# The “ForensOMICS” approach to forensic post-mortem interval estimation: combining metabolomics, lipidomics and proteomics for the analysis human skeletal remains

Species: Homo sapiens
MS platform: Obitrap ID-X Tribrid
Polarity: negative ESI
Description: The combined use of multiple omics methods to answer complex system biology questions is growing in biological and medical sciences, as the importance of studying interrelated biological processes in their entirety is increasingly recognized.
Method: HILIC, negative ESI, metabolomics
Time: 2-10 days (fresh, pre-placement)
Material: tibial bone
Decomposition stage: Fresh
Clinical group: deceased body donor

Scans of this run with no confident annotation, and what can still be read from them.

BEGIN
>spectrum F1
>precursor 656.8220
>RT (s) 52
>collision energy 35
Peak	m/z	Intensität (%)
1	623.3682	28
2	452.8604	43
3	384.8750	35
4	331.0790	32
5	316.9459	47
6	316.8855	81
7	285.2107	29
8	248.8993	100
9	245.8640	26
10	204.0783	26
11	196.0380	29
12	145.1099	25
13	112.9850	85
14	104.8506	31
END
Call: Likely inorganic or metal-containing ion. The spectrum may be mixed.

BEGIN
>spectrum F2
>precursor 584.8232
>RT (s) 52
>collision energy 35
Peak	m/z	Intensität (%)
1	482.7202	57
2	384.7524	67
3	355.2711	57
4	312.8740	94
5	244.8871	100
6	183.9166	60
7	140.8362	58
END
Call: Likely inorganic or metal-containing ion.

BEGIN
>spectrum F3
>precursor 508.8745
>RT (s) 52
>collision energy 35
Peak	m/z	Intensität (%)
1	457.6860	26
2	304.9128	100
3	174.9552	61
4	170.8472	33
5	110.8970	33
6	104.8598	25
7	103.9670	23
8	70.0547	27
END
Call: Likely inorganic or metal-containing ion. The spectrum may be mixed.

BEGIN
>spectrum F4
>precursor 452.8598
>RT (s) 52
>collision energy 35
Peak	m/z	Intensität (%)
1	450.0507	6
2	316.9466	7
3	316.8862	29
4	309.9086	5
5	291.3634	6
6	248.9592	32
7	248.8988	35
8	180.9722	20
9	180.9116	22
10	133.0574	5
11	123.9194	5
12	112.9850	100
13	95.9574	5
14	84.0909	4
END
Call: Likely inorganic or metal-containing ion. The spectrum may be mixed.

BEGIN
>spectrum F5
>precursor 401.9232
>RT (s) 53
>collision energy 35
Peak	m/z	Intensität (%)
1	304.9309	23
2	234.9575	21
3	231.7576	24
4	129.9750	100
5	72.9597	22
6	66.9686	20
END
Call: Likely inorganic or metal-containing ion.

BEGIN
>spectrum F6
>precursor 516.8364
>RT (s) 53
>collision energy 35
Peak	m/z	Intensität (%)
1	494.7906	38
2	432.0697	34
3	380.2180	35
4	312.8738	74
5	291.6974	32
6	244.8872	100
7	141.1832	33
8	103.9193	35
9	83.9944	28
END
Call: Likely inorganic or metal-containing ion. The spectrum may be mixed.

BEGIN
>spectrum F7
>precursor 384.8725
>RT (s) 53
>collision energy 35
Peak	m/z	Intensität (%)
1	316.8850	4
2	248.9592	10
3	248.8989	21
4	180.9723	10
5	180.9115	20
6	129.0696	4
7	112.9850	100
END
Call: Likely inorganic or metal-containing ion. The spectrum may be mixed.

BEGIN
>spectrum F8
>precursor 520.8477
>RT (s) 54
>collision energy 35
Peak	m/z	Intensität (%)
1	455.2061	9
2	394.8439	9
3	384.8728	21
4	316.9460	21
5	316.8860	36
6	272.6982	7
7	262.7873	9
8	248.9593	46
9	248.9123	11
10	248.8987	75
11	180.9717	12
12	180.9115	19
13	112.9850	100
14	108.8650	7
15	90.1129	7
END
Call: Likely inorganic or metal-containing ion. The spectrum may be mixed.

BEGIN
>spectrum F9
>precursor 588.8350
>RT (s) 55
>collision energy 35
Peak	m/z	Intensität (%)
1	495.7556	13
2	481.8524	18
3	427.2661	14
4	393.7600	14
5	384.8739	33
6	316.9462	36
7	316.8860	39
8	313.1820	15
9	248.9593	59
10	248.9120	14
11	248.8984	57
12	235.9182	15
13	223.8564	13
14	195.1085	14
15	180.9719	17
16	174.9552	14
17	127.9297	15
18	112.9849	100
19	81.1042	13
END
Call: Likely inorganic or metal-containing ion. The spectrum may be mixed.

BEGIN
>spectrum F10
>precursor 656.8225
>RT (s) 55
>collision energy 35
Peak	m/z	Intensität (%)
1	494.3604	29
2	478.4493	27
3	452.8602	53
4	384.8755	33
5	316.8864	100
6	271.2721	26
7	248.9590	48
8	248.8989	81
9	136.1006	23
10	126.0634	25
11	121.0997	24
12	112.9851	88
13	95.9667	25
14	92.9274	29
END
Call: Likely inorganic or metal-containing ion. The spectrum may be mixed.

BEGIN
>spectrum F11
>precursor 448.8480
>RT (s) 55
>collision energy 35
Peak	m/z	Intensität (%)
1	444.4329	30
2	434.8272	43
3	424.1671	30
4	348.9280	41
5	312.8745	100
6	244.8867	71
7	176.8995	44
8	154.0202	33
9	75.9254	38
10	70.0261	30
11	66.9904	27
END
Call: Likely inorganic or metal-containing ion. The spectrum may be mixed.

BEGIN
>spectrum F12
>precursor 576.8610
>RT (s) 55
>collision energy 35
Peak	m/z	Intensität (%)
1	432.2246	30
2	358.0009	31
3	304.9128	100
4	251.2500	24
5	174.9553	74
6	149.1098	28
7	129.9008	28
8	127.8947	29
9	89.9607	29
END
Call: Likely inorganic or metal-containing ion.

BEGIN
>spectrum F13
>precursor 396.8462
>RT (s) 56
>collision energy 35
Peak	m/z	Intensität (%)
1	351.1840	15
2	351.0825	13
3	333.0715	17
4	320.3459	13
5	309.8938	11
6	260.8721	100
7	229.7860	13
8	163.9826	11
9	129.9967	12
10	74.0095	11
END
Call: Likely inorganic or metal-containing ion. The spectrum may be mixed.

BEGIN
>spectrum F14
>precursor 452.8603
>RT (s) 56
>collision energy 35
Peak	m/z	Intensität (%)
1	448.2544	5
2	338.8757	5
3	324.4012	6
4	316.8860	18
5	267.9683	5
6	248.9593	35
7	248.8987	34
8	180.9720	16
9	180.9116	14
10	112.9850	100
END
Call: Likely inorganic or metal-containing ion. The spectrum may be mixed.

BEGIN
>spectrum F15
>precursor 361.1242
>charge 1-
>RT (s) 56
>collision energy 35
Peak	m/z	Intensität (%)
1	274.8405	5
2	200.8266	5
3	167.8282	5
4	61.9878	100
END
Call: Best ion formula, uncertain: C14H21N2O9-.

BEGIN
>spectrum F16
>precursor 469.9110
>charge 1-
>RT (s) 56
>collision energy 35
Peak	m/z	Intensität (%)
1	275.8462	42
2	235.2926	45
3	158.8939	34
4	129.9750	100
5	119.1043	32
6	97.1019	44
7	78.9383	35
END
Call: Probably not a sample metabolite as such: salt cluster ion, C6H6NO15Na6-. A better scan would help confirm this.
